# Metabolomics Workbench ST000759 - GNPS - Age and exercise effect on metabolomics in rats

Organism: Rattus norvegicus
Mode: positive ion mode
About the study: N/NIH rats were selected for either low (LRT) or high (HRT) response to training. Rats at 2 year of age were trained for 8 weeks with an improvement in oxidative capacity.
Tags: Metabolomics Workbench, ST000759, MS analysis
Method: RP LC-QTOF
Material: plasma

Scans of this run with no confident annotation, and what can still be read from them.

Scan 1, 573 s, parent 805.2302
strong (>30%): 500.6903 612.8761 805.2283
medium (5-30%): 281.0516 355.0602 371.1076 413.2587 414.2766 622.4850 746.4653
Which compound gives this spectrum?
Likely siloxane background ion. A better scan would help confirm this. (p = 0.86)

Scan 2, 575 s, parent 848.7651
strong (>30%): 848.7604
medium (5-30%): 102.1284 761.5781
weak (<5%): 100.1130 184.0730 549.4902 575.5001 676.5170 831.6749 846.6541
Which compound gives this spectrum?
Small ions: 102.1284 C6H16N+, 100.1130 C6H14N+. No formula scored well. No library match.

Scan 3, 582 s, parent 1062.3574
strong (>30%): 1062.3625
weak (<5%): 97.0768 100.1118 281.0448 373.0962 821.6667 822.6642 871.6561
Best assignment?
Small ions: 100.1118 C6H14N+, 97.0768 C5H9N2+. No formula scored well. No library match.

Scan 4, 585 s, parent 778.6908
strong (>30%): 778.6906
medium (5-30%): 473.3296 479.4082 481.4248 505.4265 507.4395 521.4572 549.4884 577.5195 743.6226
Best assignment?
Ion formula C48H92NO6+; adduct and structure open. Likely class: Glycerolipids. (p = 1.00).
Annotated peaks: 479.4082: C30H55O4+ | 481.4248: C30H57O4+ | 505.4265: C32H57O4+ | 507.4395: C32H59O4+ | 521.4572: C33H61O4+ | 549.4884: C35H65O4+ | 577.5195: C37H69O4+ | 778.6906: C48H92NO6+ (precursor)

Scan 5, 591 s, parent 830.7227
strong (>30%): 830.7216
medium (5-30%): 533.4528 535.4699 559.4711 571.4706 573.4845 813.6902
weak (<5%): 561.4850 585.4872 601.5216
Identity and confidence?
Ion formula C52H96NO6+; adduct and structure open.

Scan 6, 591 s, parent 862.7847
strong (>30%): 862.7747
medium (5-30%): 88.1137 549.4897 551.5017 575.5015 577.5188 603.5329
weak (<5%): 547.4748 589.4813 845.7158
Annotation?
Ion formula C54H104NO6+; adduct and structure open. Likely class: Glycerolipids. (p = 0.98).
Annotated peaks: 549.4897: C35H65O4+ | 551.5017: C35H67O4+ | 575.5015: C37H67O4+ | 577.5188: C37H69O4+ | 603.5329: C39H71O4+

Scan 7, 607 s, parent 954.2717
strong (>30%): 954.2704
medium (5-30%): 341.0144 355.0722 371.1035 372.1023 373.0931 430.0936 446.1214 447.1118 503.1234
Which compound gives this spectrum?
Likely siloxane background ion. (p = 0.95)

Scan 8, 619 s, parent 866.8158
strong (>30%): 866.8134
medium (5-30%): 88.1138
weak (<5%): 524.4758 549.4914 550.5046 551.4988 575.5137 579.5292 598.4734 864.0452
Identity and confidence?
Tentative composition C54H108NO6+.
